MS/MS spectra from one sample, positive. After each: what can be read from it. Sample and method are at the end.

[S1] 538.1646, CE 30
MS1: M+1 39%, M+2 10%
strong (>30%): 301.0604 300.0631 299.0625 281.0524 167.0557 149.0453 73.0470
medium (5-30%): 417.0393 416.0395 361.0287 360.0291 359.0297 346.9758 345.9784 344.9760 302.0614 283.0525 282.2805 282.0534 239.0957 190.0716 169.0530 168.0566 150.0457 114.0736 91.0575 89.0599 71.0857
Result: By mass alone: 149.0453 C5H9O5+, 89.0599 C4H9O2+, 71.0857 C5H11+. No formula scored well. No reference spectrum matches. RT = 7.4 min

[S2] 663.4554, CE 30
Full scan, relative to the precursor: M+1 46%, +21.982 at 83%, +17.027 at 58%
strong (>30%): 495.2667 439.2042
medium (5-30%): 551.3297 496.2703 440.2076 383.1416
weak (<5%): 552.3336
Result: Likely Tris(2,4-di-tert-butylphenyl)phosphate, CC(C)(C)c1ccc(OP(=O)(Oc2ccc(C(C)(C)C)cc2C(C)(C)C)Oc2ccc(C(C)(C)C)cc2C(C)(C)C)c(C(C)(C)C)c1 (C42H63O4P, [M+H]+). Class: Organic phosphoric acids and derivatives. Estimated probability 0.83. RT = 7.4 min.
Fragment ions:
m/z 383.1416 C22H24O4P+
m/z 439.2042 C26H32O4P+
m/z 495.2667 C30H40O4P+ (C12H24 lost)
m/z 551.3297 C34H48O4P+ (C8H16 lost)
Ranked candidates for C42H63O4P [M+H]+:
83% Tris(2,4-di-tert-butylphenyl)phosphate, CC(C)(C)c1ccc(OP(=O)(Oc2ccc(C(C)(C)C)cc2C(C)(C)C)Oc2ccc(C(C)(C)C)cc2C(C)(C)C)c(C(C)(C)C)c1
17% none of these

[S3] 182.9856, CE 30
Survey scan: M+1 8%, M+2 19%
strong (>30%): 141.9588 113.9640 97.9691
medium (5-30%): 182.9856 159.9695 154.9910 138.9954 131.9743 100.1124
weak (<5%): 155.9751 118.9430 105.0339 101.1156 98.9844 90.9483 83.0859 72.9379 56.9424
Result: Likely inorganic or metal-containing ion. Estimated probability 0.80. RT = 7.4 min

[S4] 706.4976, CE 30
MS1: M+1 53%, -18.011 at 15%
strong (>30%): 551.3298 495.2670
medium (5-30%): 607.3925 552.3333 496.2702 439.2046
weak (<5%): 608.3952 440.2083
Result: Tentative formulas, best first: C44H69NO4P+, score 0.32. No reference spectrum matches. RT = 7.4 min

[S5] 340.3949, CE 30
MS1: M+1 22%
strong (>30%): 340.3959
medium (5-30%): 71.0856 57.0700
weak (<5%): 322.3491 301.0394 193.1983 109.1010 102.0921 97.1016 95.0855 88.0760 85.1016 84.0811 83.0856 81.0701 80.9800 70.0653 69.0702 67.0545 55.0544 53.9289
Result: The ion is C23H50N+. Class: Organonitrogen compounds. This scan alone may not settle the call. Estimated probability 0.93. RT = 7.4 min.
Fragment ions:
m/z 55.0544 C4H7+
m/z 57.0700 C4H9+
m/z 69.0702 C5H9+
m/z 71.0856 C5H11+
m/z 83.0856 C6H11+
m/z 85.1016 C6H13+
m/z 97.1016 C7H13+
m/z 340.3959 precursor

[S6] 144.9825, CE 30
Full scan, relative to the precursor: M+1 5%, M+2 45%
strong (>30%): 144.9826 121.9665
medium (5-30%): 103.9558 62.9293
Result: Likely inorganic or metal-containing ion. Estimated probability 0.80. RT = 7.4 min

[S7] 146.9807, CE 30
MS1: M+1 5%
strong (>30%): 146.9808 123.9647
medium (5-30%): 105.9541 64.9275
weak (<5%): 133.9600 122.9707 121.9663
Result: Probably not a sample metabolite as such: magnesium adduct ion, MgC2H4N2O2Cl+. Estimated probability 0.69. RT = 7.4 min

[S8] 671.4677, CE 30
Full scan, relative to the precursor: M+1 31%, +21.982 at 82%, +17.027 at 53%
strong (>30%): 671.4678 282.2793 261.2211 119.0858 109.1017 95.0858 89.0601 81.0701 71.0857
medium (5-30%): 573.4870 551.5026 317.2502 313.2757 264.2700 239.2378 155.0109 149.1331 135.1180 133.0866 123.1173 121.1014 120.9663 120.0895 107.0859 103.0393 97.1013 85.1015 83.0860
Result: Likely the lipid PA 34:3 (C37H67O8P, [M+H]+). Estimated probability 0.89. RT = 7.4 min.
Fragment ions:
m/z 71.0857 C5H11+
m/z 81.0701 C6H9+
m/z 83.0860 C6H11+
m/z 85.1015 C6H13+
m/z 95.0858 C7H11+
m/z 97.1013 C7H13+
m/z 103.0393 C4H7O3+
m/z 107.0859 C8H11+
m/z 109.1017 C8H13+
m/z 119.0858 C9H11+
m/z 121.1014 C9H13+
m/z 123.1173 C9H15+
m/z 135.1180 C10H15+
m/z 149.1331 C11H17+
m/z 155.0109 C3H8O5P+
m/z 239.2378 C16H31O+
m/z 261.2211 C18H29O+
m/z 671.4678 precursor

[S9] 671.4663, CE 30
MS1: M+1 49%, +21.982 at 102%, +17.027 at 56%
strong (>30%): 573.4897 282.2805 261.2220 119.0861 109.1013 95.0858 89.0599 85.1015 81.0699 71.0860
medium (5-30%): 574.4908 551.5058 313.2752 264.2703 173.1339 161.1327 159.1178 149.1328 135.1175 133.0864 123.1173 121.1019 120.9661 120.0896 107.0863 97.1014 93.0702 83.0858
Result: Likely the lipid PA 34:3 (C37H67O8P, [M+H]+). Estimated probability 0.89. RT = 7.4 min.
Fragment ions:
m/z 71.0860 C5H11+
m/z 81.0699 C6H9+
m/z 83.0858 C6H11+
m/z 85.1015 C6H13+
m/z 93.0702 C7H9+
m/z 95.0858 C7H11+
m/z 97.1014 C7H13+
m/z 107.0863 C8H11+
m/z 109.1013 C8H13+
m/z 119.0861 C9H11+
m/z 121.1019 C9H13+
m/z 123.1173 C9H15+
m/z 135.1175 C10H15+
m/z 149.1328 C11H17+
m/z 159.1178 C12H15+
m/z 161.1327 C12H17+
m/z 173.1339 C13H17+
m/z 261.2220 C18H29O+
m/z 313.2752 C19H37O3+
m/z 551.5058 C35H67O4+ (C2HO4P lost)
m/z 573.4897 C37H65O4+ (H3PO4 lost)

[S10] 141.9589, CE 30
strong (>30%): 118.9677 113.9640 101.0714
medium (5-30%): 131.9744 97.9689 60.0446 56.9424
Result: Likely inorganic or metal-containing ion. Estimated probability 0.80. RT = 7.4 min

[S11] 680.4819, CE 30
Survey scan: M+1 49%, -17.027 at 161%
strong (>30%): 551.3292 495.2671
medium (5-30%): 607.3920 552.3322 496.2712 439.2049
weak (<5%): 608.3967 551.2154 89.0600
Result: [M+NH4]+ of C42H63O4P; a weak lead is Tris(2,4-di-tert-butylphenyl)phosphate, CC(C)(C)c1ccc(OP(=O)(Oc2ccc(C(C)(C)C)cc2C(C)(C)C)Oc2ccc(C(C)(C)C)cc2C(C)(C)C)c(C(C)(C)C)c1 or something close to it. Estimated probability 0.65. RT = 7.4 min.
Fragment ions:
m/z 439.2049 C26H32O4P+
m/z 495.2671 C30H40O4P+ (C12H27N lost)
m/z 551.3292 C34H48O4P+ (C8H19N lost)
m/z 607.3920 C38H56O4P+ (C4H11N lost)
Ranked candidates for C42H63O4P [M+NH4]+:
43% Tris(2,4-di-tert-butylphenyl)phosphate, CC(C)(C)c1ccc(OP(=O)(Oc2ccc(C(C)(C)C)cc2C(C)(C)C)Oc2ccc(C(C)(C)C)cc2C(C)(C)C)c(C(C)(C)C)c1
5% tris(3,5-ditert-butylphenyl) phosphate, CC(C)(C)c1cc(OP(=O)(Oc2cc(C(C)(C)C)cc(C(C)(C)C)c2)Oc2cc(C(C)(C)C)cc(C(C)(C)C)c2)cc(C(C)(C)C)c1
52% none of these

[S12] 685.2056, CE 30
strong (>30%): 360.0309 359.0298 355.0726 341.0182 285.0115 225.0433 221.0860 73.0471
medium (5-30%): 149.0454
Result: Likely siloxane background ion. Estimated probability 0.95. The spectrum may be mixed. RT = 7.4 min

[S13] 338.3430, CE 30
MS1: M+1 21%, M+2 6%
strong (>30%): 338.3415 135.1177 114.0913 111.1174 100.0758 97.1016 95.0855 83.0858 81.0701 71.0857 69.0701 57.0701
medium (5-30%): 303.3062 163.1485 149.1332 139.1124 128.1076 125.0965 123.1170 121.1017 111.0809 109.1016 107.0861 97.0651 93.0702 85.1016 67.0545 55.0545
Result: Likely formula C22H43NO ([M+H]+, ion C22H44NO+). Class: Fatty Acyls. Estimated probability 0.93. RT = 7.5 min.
Fragment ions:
m/z 55.0545 C4H7+
m/z 57.0701 C4H9+
m/z 67.0545 C5H7+
m/z 69.0701 C5H9+
m/z 71.0857 C5H11+
m/z 81.0701 C6H9+
m/z 83.0858 C6H11+
m/z 85.1016 C6H13+
m/z 93.0702 C7H9+
m/z 95.0855 C7H11+
m/z 97.0651 C6H9O+
m/z 97.1016 C7H13+
m/z 100.0758 C5H10NO+
m/z 107.0861 C8H11+
m/z 109.1016 C8H13+
m/z 111.0809 C7H11O+
m/z 111.1174 C8H15+
m/z 114.0913 C6H12NO+
m/z 121.1017 C9H13+
m/z 123.1170 C9H15+
m/z 125.0965 C8H13O+
m/z 128.1076 C7H14NO+
m/z 135.1177 C10H15+
m/z 139.1124 C9H15O+ (C13H29N lost)
m/z 149.1332 C11H17+ (C11H27NO lost)
m/z 163.1485 C12H19+ (C10H25NO lost)
m/z 303.3062 C22H39+ (H2O + NH3 lost)
m/z 338.3415 precursor

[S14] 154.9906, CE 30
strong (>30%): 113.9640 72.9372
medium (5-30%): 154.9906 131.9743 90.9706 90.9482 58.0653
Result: Likely inorganic or metal-containing ion. Estimated probability 0.80. RT = 7.5 min

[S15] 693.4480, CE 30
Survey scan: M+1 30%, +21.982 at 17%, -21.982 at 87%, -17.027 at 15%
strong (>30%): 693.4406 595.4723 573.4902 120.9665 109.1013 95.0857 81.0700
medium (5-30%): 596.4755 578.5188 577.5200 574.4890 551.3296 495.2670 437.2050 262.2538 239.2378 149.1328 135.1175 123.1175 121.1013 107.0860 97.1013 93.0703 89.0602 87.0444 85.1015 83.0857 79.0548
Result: By mass alone: 149.1328 C11H17+, 135.1175 C10H15+, 123.1175 C9H15+, 121.1013 C9H13+, 109.1013 C8H13+, 107.0860 C8H11+, 97.1013 C7H13+, 95.0857 C7H11+, 93.0703 C7H9+, 89.0602 C4H9O2+, 87.0444 C4H7O2+, 85.1015 C6H13+, 83.0857 C6H11+, 81.0700 C6H9+, 79.0548 C6H7+. No formula scored well. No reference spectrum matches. RT = 7.5 min

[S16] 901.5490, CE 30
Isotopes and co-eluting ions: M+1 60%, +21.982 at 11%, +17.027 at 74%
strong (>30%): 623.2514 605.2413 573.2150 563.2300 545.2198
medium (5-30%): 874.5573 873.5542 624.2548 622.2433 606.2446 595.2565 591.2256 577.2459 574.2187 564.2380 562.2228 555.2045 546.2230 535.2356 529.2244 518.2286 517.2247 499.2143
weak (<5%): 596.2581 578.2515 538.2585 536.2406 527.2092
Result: Likely formula C55H72N4O7 ([M+H]+, ion C55H73N4O7+). Class: Tetrapyrroles and derivatives. Estimated probability 0.81. RT = 7.5 min.
Fragment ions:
m/z 535.2356 C32H31N4O4+
m/z 545.2198 C33H29N4O4+
m/z 563.2300 C33H31N4O5+
m/z 573.2150 C34H29N4O5+
m/z 577.2459 C34H33N4O5+
m/z 591.2256 C34H31N4O6+
m/z 595.2565 C34H35N4O6+
m/z 605.2413 C35H33N4O6+
m/z 622.2433 C35H34N4O7+•
m/z 623.2514 C35H35N4O7+
m/z 873.5542 C54H73N4O6+ (CO lost)
Ranked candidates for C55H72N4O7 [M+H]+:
30% C=Cc1c(C)c2cc3nc(c4c5[nH]c(cc6nc(cc1[nH]2)C(C=O)=C6CC)c(C)c5C(=O)C4(O)C(=O)OC)C(CCC(=O)OCC=C(C)CCCC(C)CCCC(C)CCCC(C)C)C3C
70% none of these

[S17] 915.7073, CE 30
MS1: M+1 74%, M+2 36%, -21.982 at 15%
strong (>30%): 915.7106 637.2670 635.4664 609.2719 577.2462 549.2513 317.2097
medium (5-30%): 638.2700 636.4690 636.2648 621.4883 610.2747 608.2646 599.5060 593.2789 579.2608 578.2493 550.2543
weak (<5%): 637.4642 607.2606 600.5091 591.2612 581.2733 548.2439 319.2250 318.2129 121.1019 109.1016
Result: Ion formula probably C57H96NaO7+. RT = 7.5 min

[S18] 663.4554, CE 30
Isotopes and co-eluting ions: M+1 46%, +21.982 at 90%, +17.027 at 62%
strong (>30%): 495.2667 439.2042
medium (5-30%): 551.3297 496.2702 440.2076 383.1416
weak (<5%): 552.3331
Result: Likely Tris(2,4-di-tert-butylphenyl)phosphate, CC(C)(C)c1ccc(OP(=O)(Oc2ccc(C(C)(C)C)cc2C(C)(C)C)Oc2ccc(C(C)(C)C)cc2C(C)(C)C)c(C(C)(C)C)c1 (C42H63O4P, [M+H]+). Class: Organic phosphoric acids and derivatives. Estimated probability 0.83. RT = 7.5 min.
Fragment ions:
m/z 383.1416 C22H24O4P+
m/z 439.2042 C26H32O4P+
m/z 495.2667 C30H40O4P+ (C12H24 lost)
m/z 551.3297 C34H48O4P+ (C8H16 lost)
Ranked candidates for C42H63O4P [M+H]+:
83% Tris(2,4-di-tert-butylphenyl)phosphate, CC(C)(C)c1ccc(OP(=O)(Oc2ccc(C(C)(C)C)cc2C(C)(C)C)Oc2ccc(C(C)(C)C)cc2C(C)(C)C)c(C(C)(C)C)c1
17% none of these

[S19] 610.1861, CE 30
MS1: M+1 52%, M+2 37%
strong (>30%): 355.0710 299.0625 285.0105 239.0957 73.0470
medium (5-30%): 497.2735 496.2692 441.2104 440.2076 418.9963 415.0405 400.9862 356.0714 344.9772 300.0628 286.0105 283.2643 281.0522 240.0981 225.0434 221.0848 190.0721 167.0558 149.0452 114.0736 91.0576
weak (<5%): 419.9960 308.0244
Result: Likely siloxane background ion. Estimated probability 0.95. RT = 7.5 min

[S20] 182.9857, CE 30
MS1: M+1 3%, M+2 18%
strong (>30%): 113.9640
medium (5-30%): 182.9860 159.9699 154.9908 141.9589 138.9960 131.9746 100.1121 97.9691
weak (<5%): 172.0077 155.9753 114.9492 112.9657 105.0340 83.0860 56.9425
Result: Likely inorganic or metal-containing ion. Estimated probability 0.80. RT = 7.5 min

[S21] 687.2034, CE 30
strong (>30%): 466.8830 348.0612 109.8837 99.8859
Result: Likely siloxane background ion. This scan alone may not settle the call. Estimated probability 0.93. The spectrum may be mixed. RT = 7.5 min

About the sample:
Organism or sample type: Chryseobacterium timonianum
Instrument: Thermo Orbitrap Exploris 120
Group: psychrophile
Strain: isolate C5
Method: positive ion mode
Treatment: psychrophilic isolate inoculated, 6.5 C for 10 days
Material: sterilized milk culture
This injection: chromatography: Reversed phase; ACQUITY UPLC HSS T3 (150 x 2.1mm,1.8um)
Project: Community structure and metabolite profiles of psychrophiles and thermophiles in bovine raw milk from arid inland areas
